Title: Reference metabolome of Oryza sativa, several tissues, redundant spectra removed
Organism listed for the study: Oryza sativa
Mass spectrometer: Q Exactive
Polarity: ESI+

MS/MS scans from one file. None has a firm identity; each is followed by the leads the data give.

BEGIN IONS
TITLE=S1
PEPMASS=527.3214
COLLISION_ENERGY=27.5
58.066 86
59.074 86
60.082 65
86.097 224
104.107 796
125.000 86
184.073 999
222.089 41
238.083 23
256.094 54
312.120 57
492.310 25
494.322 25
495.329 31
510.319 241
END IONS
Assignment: By mass alone: 104.107 C5H14NO+, 86.097 C5H12N+. Possible markers: 104.107 (choline). Formula: undetermined. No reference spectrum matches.

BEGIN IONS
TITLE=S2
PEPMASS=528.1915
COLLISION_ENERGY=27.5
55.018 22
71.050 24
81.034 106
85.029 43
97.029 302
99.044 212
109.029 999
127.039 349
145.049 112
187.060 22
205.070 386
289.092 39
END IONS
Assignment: Tentatively CC(=O)OCC1OC(OC2(COC(C)=O)OC(CO)C(O)C2O)C(OC(C)=O)C(OC(C)=O)C1O or a related isomer (C20H30O15, [M+NH4]+). Likely class: Carboxylic acids and derivatives.
Possible structures for C20H30O15 [M+NH4]+ (probability): CC(=O)OCC1OC(OC2(COC(C)=O)OC(CO)C(O)C2O)C(OC(C)=O)C(OC(C)=O)C1O 0.22; CC(=O)OC1C(OC2(CO)OC(CO)C(OC(C)=O)C2OC(C)=O)OC(CO)C(O)C1OC(C)=O 0.05; CC(=O)OCC1OC(OC2OC(COC(C)=O)C(OC(C)=O)C(OC(C)=O)C2O)C(O)C(O)C1O 0.04; other 0.69
Fragment ions: 205.070: C8H13O6+; 145.049: C6H9O4+; 127.039: C6H7O3+; 109.029: C6H5O2+; 99.044: C5H7O2+; 97.029: C5H5O2+; 85.029: C4H5O2+; 81.034: C5H5O+

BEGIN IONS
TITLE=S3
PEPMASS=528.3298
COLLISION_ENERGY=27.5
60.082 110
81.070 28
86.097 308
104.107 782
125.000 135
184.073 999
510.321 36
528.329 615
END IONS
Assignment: Tentatively the lipid LPC 16:0;O2 (C24H50NO9P, [M+H]+).
Fragment ions: 528.329: C24H51NO9P+ precursor; 184.073: C5H15NO4P+; 125.000: C2H6O4P+; 104.107: C5H14NO+; 86.097: C5H12N+; 60.082: C3H10N+

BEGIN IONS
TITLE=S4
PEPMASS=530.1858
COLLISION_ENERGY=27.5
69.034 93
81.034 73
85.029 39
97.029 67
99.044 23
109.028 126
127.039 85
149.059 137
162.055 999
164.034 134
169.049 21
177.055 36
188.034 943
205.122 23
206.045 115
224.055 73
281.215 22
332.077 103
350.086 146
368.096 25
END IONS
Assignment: Formula candidates: C23H32NO13+, score 0.90. If C23H32NO13+: peaks explained: 350.086 C16H16NO8+, 224.055 C10H10NO5+, 206.045 C10H8NO4+, 188.034 C10H6NO3+, 164.034 C8H6NO3+, 162.055 C9H8NO2+, 149.059 C9H9O2+, 127.039 C6H7O3+, 109.028 C6H5O2+, 97.029 C5H5O2+, 81.034 C5H5O+, 69.034 C4H5O+. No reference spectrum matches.

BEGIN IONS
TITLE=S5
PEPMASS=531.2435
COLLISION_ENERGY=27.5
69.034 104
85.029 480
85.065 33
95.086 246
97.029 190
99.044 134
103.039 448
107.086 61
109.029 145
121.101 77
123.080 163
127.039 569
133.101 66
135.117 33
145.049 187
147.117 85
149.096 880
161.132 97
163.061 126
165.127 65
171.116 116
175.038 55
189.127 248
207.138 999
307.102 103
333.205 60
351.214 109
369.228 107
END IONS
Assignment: Ion C25H39O12+, likely [M+H]+ of C25H38O12; structure open.
Fragment ions: 369.228: C20H33O6+; 333.205: C20H29O4+; 307.102: C12H19O9+; 207.138: C13H19O2+; 189.127: C13H17O+; 171.116: C13H15+; 165.127: C11H17O+; 163.061: C6H11O5+; 161.132: C12H17+; 149.096: C10H13O+; 147.117: C11H15+; 145.049: C6H9O4+; 133.101: C10H13+; 127.039: C6H7O3+; 123.080: C8H11O+; 121.101: C9H13+; 109.029: C6H5O2+; 107.086: C8H11+; 103.039: C4H7O3+; 99.044: C5H7O2+; 97.029: C5H5O2+; 95.086: C7H11+; 85.029: C4H5O2+; 69.034: C4H5O+

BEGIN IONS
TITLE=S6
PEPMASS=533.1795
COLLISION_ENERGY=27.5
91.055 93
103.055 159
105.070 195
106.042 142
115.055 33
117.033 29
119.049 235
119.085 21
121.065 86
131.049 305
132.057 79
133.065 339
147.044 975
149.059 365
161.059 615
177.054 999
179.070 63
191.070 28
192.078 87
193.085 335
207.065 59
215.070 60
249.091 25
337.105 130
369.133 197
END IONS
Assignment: Formula candidates: C30H29O9+, score 0.75. If C30H29O9+: assigned ions: 369.133 C21H21O6+, 215.070 C13H11O3+, 207.065 C11H11O4+, 193.085 C11H13O3+, 179.070 C10H11O3+, 177.054 C10H9O3+, 161.059 C10H9O2+, 149.059 C9H9O2+, 147.044 C9H7O2+, 133.065 C9H9O+, 131.049 C9H7O+, 121.065 C8H9O+, 119.049 C8H7O+, 105.070 C8H9+, 103.055 C8H7+, 91.055 C7H7+. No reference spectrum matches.

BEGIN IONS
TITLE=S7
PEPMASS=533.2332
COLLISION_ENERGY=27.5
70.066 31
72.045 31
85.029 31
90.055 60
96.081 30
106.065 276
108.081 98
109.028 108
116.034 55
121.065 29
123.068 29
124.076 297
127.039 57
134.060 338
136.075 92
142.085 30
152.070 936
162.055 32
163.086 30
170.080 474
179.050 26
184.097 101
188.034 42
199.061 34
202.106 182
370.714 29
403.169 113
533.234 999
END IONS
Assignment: By mass alone: 127.039 C6H7O3+, 124.076 C7H10NO+, 116.034 C4H6NO3+, 109.028 C6H5O2+, 108.081 C7H10N+, 106.065 C7H8N+, 90.055 C3H8NO2+. Formula: undetermined. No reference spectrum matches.

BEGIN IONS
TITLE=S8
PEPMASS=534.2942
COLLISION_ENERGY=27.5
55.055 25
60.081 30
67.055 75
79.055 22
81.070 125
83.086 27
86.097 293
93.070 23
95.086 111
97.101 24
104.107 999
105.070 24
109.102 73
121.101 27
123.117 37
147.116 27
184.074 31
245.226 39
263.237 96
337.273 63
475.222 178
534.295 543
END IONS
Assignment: Likely the lipid LPC 16:0 (C24H50NO7P, [M+K]+).
Fragment ions: 534.295: C24H50KNO7P+ precursor; 475.222: C21H41KO7P+; 337.273: C21H37O3+; 263.237: C18H31O+; 109.102: C8H13+; 104.107: C5H14NO+; 95.086: C7H11+; 86.097: C5H12N+; 81.070: C6H9+; 67.055: C5H7+

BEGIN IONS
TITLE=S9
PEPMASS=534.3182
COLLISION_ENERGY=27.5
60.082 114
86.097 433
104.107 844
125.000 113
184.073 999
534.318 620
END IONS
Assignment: Likely the lipid PC 18:2 (C26H48NO8P, [M+H]+).
Fragment ions: 534.318: C26H49NO8P+ precursor; 184.073: C5H15NO4P+; 125.000: C2H6O4P+; 104.107: C5H14NO+; 86.097: C5H12N+; 60.082: C3H10N+

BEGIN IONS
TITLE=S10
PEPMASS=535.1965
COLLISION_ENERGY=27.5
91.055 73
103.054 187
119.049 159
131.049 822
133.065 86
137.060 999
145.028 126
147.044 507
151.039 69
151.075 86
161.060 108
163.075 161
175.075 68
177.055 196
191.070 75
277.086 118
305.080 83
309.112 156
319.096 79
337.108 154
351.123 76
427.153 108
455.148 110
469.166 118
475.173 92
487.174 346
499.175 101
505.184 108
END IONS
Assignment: Ion C30H31O9+, likely [M+H]+ of C30H30O9; structure open.
Fragment ions: 499.175: C30H27O7+; 487.174: C29H27O7+; 469.166: C29H25O6+; 455.148: C28H23O6+; 427.153: C27H23O5+; 351.123: C21H19O5+; 337.108: C20H17O5+; 319.096: C20H15O4+; 309.112: C19H17O4+; 305.080: C19H13O4+; 277.086: C18H13O3+; 191.070: C11H11O3+; 177.055: C10H9O3+; 175.075: C11H11O2+; 163.075: C10H11O2+; 161.060: C10H9O2+; 151.075: C9H11O2+; 151.039: C8H7O3+; 147.044: C9H7O2+; 145.028: C9H5O2+; 137.060: C8H9O2+; 133.065: C9H9O+; 131.049: C9H7O+; 119.049: C8H7O+; 103.054: C8H7+; 91.055: C7H7+

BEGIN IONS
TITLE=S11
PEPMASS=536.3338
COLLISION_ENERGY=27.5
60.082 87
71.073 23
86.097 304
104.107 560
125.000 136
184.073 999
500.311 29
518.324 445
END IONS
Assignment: Tentatively the lipid LPC 18:2;O (C26H50NO8P, [M+H]+).
Fragment ions: 518.324: C26H49NO7P+; 184.073: C5H15NO4P+; 125.000: C2H6O4P+; 104.107: C5H14NO+; 86.097: C5H12N+; 60.082: C3H10N+

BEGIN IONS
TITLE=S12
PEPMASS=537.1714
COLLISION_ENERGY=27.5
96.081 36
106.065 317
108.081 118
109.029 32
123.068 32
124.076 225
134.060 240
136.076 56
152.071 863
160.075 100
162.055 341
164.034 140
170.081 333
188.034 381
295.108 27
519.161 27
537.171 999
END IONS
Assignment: Formula candidates: C24H29N2O12+, score 0.86. If C24H29N2O12+: peaks explained: 188.034 C10H6NO3+, 170.081 C8H12NO3+, 164.034 C8H6NO3+, 162.055 C9H8NO2+, 160.075 C10H10NO+, 152.071 C8H10NO2+, 136.076 C8H10NO+, 134.060 C8H8NO+, 124.076 C7H10NO+, 108.081 C7H10N+, 106.065 C7H8N+, 96.081 C6H10N+. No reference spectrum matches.

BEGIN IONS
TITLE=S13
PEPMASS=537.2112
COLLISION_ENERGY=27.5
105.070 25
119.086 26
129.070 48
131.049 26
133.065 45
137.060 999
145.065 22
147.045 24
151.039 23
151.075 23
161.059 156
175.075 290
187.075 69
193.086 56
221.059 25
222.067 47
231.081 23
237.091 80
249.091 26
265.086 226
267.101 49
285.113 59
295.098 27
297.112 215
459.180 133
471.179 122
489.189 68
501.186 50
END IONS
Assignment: Ion C30H33O9+, likely [M+H]+ of C30H32O9; structure open.
Possible structures (probability): COc1cc(C2Oc3c(OC)cc(C4Oc5c(OC)cc(C=CCO)cc5C4CO)cc3C2CO)ccc1O as [M+H]+ 0.14; COc1cc(C(O)C(CO)Oc2ccc(C3Oc4c(OC)cc(C=CCO)cc4C3CO)cc2OC)ccc1O as [M+H-H2O]+ 0.08; other 0.78
Fragment ions: 471.179: C29H27O6+; 459.180: C28H27O6+; 297.112: C18H17O4+; 285.113: C17H17O4+; 267.101: C17H15O3+; 265.086: C17H13O3+; 237.091: C16H13O2+; 193.086: C11H13O3+; 187.075: C12H11O2+; 175.075: C11H11O2+; 161.059: C10H9O2+; 137.060: C8H9O2+; 133.065: C9H9O+; 129.070: C10H9+

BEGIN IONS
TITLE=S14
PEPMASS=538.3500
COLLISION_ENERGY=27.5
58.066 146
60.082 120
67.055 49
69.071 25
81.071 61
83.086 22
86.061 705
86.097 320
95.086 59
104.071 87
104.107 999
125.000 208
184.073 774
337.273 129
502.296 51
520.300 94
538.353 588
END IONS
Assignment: Likely the lipid LPC 18:1;O (C26H52NO8P, [M+H]+).
Fragment ions: 538.353: C26H53NO8P+ precursor; 337.273: C21H37O3+; 184.073: C5H15NO4P+; 125.000: C2H6O4P+; 104.107: C5H14NO+; 104.071: C4H10NO2+; 95.086: C7H11+; 86.097: C5H12N+; 86.061: C4H8NO+; 81.071: C6H9+; 67.055: C5H7+; 60.082: C3H10N+; 58.066: C3H8N+

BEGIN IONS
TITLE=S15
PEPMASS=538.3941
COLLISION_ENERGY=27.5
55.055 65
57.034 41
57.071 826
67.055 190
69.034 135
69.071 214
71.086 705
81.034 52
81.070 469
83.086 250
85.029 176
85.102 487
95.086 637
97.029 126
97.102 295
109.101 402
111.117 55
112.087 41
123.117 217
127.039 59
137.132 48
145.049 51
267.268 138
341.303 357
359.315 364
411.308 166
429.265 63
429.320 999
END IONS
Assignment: Likely the lipid MGMG 18:0 (C27H52O9, [M+NH4]+).
Fragment ions: 429.320: C24H45O6+; 359.315: C21H43O4+; 267.268: C18H35O+; 145.049: C6H9O4+; 137.132: C10H17+; 127.039: C6H7O3+; 123.117: C9H15+; 111.117: C8H15+; 109.101: C8H13+; 97.102: C7H13+; 97.029: C5H5O2+; 95.086: C7H11+; 85.102: C6H13+; 85.029: C4H5O2+; 83.086: C6H11+; 81.070: C6H9+; 81.034: C5H5O+; 71.086: C5H11+; 69.071: C5H9+; 69.034: C4H5O+; 67.055: C5H7+; 57.071: C4H9+; 57.034: C3H5O+; 55.055: C4H7+

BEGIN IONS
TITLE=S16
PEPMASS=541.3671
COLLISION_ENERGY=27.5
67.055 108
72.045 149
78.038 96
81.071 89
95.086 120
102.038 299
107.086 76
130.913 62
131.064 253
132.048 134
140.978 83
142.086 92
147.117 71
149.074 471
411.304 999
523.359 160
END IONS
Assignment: Ion C29H53N2O5S+, likely [M+H]+ of C29H52N2O5S; structure open.
Possible structures for C29H52N2O5S [M+H]+ (probability): CCCCCC=CCC=CCCCCCCCC(=O)SCCNC(=O)CCNC(=O)C(O)C(C)(C)CO (in silico) 0.21; other 0.79
Fragment ions: 523.359: C29H51N2O4S+; 411.304: C23H43N2O2S+; 149.074: C5H13N2OS+; 147.117: C11H15+; 142.086: C7H12NO2+; 132.048: C5H10NOS+; 131.064: C5H11N2S+; 107.086: C8H11+; 102.038: C4H8NS+; 95.086: C7H11+; 81.071: C6H9+; 78.038: C2H8NS+; 72.045: C3H6NO+; 67.055: C5H7+

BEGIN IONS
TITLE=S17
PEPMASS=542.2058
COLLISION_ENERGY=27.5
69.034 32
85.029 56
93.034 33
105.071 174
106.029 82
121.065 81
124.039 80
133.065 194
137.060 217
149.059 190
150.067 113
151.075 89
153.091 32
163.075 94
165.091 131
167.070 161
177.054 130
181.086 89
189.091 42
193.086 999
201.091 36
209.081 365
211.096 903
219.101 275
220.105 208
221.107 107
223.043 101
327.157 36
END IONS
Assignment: Tentative composition C25H36NO10S+.
Fragment ions: 223.043: C11H11O3S+; 219.101: C13H15O3+; 211.096: C11H15O4+; 209.081: C11H13O4+; 193.086: C11H13O3+; 189.091: C12H13O2+; 181.086: C10H13O3+; 177.054: C10H9O3+; 167.070: C9H11O3+; 165.091: C10H13O2+; 163.075: C10H11O2+; 151.075: C9H11O2+; 150.067: C9H10O2+•; 149.059: C9H9O2+; 137.060: C8H9O2+; 133.065: C9H9O+; 121.065: C8H9O+; 105.071: C8H9+; 85.029: C4H5O2+

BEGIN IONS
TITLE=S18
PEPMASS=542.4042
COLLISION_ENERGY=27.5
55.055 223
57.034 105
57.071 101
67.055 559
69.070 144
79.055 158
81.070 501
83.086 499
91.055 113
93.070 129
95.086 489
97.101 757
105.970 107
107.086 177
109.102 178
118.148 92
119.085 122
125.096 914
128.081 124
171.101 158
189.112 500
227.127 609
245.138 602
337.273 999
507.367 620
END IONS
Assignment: Tentative composition C30H56NO7+.
Fragment ions: 507.367: C30H51O6+; 337.273: C21H37O3+; 245.138: C12H21O5+; 227.127: C12H19O4+; 189.112: C9H17O4+; 171.101: C9H15O3+; 125.096: C8H13O+; 119.085: C9H11+; 109.102: C8H13+; 107.086: C8H11+; 97.101: C7H13+; 95.086: C7H11+; 93.070: C7H9+; 91.055: C7H7+; 83.086: C6H11+; 81.070: C6H9+; 79.055: C6H7+; 69.070: C5H9+; 67.055: C5H7+; 57.071: C4H9+; 57.034: C3H5O+; 55.055: C4H7+

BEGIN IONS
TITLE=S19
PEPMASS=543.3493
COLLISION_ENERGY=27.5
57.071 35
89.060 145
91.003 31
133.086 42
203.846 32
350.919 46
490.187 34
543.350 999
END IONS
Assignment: By mass alone: 133.086 C6H13O3+, 89.060 C4H9O2+, 57.071 C4H9+. Possible markers: 133.086 (polyethylene glycol unit), 89.060 (polyethylene glycol unit). Formula: undetermined. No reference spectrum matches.
